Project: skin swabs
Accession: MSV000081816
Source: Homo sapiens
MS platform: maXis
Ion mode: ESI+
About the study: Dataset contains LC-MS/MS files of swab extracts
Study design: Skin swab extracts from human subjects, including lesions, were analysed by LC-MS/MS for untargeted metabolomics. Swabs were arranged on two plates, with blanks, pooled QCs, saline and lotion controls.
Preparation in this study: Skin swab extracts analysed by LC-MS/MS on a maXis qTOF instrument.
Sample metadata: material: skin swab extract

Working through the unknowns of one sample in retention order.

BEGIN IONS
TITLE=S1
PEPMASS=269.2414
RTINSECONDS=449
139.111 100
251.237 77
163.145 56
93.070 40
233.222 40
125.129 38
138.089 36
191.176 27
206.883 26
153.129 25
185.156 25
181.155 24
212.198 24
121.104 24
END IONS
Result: Mass differences fit 2 H2O to 233.222.

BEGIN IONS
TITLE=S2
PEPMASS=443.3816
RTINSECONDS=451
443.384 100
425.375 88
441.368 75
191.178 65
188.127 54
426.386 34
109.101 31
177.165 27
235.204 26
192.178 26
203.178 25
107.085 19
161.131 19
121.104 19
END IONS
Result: Ion formula probably C30H49O2+. The selected precursor is its M+2 isotope peak.

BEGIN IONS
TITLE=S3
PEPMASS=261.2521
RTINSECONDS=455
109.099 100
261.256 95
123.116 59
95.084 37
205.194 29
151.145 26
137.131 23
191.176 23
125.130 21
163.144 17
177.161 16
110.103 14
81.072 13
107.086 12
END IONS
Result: Not annotated.

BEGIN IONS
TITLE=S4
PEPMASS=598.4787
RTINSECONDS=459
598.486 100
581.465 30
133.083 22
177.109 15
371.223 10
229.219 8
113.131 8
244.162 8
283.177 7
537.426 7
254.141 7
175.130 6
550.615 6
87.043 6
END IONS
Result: Small ions: 113.131 C8H17+, 87.043 C4H7O2+.

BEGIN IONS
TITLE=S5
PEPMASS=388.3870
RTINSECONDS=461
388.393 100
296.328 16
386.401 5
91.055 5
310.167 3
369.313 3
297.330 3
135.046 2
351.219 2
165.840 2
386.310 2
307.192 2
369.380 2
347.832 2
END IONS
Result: Ion formula probably C25H51NNa+. This ion alone may not settle the call.

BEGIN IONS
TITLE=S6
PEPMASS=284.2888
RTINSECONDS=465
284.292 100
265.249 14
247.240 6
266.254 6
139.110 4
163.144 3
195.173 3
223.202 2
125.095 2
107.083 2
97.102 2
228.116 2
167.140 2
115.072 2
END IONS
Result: No annotation.

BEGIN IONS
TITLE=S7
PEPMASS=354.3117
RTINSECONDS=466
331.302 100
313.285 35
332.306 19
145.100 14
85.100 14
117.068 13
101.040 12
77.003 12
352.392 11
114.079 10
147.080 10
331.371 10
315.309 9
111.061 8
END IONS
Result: Small ions: 85.100 C6H13+.

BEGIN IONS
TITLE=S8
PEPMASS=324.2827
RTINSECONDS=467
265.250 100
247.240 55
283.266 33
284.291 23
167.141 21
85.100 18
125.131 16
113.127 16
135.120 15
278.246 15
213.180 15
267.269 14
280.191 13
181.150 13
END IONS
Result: Small ions: 85.100 C6H13+.

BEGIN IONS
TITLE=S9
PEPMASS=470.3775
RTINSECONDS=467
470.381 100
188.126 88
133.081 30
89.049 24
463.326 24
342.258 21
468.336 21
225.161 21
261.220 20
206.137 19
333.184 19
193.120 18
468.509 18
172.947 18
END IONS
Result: Ion formula probably C27H52NO5+. This scan alone may not settle the call. Much of the strong signal is not assigned to this ion.

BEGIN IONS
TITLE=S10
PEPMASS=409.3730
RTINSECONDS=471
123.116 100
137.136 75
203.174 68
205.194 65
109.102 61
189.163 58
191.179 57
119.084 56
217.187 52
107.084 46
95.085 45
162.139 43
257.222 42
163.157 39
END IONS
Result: Small ions: 163.157 C6H19N4O+, 109.102 C8H13+.

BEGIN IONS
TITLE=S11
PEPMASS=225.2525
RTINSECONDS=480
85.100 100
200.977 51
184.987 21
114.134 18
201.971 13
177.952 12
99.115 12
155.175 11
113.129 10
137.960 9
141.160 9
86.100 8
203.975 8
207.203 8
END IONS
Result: Not annotated.

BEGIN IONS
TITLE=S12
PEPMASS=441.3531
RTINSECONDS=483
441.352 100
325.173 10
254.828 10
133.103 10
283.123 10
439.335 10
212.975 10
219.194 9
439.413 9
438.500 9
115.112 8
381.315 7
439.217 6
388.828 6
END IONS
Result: Ion formula probably C24H50NaO5+. This ion alone may not settle the call.

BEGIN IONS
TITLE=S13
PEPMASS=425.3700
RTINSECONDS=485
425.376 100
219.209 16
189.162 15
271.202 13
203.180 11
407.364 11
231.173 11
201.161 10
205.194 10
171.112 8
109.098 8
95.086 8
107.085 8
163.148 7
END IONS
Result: Ranked ion formulas (unconfirmed): C25H49N2O3+ (score 0.20, explains 91%).

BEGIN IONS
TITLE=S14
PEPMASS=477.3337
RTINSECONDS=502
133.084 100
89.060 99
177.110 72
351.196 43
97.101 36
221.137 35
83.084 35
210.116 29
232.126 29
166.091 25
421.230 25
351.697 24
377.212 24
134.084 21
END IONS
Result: Ranked ion formulas (unconfirmed): C25H50O6P+ (score 0.16, explains 76%). Small ions: 97.101 C7H13+, 89.060 C4H9O2+, 83.084 C6H11+. Often a marker: 89.060 (polyethylene glycol unit); isomers are possible.

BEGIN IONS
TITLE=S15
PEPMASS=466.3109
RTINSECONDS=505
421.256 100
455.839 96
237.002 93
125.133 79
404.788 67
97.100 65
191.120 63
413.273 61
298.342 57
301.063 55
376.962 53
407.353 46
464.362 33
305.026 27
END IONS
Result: Mass differences fit C2H7N to 421.256. Small ions: 125.133 C9H17+, 97.100 C7H13+.

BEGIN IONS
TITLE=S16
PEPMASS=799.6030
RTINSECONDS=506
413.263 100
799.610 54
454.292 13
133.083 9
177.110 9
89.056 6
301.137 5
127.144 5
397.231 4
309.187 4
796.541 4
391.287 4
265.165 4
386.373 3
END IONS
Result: Ion formula probably C42H87O13+. This ion alone may not settle the call. Much of the strong signal is not assigned to this ion.

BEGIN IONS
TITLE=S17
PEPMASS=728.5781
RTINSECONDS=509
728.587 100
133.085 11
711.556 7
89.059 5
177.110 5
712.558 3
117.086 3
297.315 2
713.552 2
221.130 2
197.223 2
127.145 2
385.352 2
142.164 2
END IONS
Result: Ion formula probably C38H82NO11+. This scan alone may not settle the call. Estimated probability 0.71.
Peak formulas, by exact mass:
  728.587 = precursor
  711.556 = C38H79O11+ (loss of NH3)
  297.315 = C20H41O+
  221.130 = C17H17+

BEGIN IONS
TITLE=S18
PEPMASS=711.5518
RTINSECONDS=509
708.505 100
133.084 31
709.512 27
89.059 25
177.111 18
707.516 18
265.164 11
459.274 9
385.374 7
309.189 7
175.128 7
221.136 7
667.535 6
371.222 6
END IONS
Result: Ion formula probably C38H79O11+. This scan alone may not settle the call. Much of the strong signal is not assigned to this ion.

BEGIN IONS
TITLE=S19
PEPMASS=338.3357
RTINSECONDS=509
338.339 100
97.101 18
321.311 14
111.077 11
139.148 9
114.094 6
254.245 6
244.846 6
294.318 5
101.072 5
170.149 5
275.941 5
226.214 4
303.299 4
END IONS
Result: Mass differences fit NH3 to 321.311, H2O + NH3 to 303.299. Small ions: 101.072 C4H9N2O+, 97.101 C7H13+.

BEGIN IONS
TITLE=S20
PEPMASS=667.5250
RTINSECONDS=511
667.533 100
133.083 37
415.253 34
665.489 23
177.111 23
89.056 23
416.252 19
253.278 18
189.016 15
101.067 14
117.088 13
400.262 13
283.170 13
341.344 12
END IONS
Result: Not annotated.

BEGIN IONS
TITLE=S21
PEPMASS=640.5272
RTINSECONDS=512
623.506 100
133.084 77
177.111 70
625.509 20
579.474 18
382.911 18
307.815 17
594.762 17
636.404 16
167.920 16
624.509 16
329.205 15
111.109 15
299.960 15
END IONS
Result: Ion formula probably C34H74NO9+. This scan alone may not settle the call.

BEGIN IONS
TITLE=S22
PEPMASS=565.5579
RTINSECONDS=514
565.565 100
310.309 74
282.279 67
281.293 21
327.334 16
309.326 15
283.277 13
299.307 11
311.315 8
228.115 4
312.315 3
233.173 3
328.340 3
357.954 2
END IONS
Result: Likely N-[2-(hexadecanoylamino)ethyl]octadecanamide, CCCCCCCCCCCCCCCCCC(=O)NCCNC(=O)CCCCCCCCCCCCCCC or a close isomer (C36H72N2O2, [M+H]+). Estimated probability 0.72.
Peak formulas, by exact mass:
  565.565 = precursor
  327.334 = C20H43N2O+
  310.309 = C20H40NO+
  309.326 = C20H41N2+
  299.307 = C18H39N2O+
  283.277 = C17H35N2O+
  282.279 = C18H36NO+
  281.293 = C18H37N2+
Chance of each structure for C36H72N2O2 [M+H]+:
  N-[2-(hexadecanoylamino)ethyl]octadecanamide, CCCCCCCCCCCCCCCCCC(=O)NCCNC(=O)CCCCCCCCCCCCCCC (72%)
  something else (28%)

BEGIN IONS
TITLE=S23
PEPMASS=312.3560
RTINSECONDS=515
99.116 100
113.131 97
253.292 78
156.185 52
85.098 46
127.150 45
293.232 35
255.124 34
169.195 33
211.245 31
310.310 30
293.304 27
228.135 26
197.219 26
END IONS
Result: Small ions: 99.116 C7H15+.

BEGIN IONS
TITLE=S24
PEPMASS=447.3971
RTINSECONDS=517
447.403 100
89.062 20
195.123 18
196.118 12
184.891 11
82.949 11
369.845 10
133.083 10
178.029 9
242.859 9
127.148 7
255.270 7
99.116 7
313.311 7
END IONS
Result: Small ions: 127.148 C9H19+, 99.116 C7H15+.

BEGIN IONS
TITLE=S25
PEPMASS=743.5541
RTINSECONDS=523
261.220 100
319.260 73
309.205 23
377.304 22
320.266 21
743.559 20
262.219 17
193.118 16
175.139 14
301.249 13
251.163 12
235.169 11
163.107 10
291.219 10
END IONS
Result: Ion formula probably C42H80O8P+. This ion alone may not settle the call. Estimated probability 0.61.
Peak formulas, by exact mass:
  743.559 = precursor
  377.304 = C24H41O3+
  319.260 = C21H35O2+
  309.205 = C18H29O4+
  301.249 = C21H33O+
  291.219 = C15H31O5+
  261.220 = C18H29O+
  251.163 = C15H23O3+
  235.169 = C15H23O2+

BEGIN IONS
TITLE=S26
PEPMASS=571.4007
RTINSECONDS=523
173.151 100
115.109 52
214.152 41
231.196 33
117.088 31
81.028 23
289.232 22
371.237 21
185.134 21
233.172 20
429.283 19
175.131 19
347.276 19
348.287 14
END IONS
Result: No confident match or formula.

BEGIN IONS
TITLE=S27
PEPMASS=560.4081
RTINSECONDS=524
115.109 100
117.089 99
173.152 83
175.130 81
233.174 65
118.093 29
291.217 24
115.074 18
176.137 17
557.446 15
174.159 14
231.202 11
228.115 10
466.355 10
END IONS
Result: Small ions: 174.159 C8H20N3O+.

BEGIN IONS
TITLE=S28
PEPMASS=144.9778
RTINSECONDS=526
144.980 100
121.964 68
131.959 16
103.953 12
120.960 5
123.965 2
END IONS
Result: Reads as inorganic or metal-containing ion. Estimated probability 0.80.

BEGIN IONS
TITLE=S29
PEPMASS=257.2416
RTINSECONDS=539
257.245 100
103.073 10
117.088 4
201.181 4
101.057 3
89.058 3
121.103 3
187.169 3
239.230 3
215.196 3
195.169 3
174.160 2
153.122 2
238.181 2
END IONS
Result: Mass differences fit H2O to 239.230, C3H6 to 215.196.
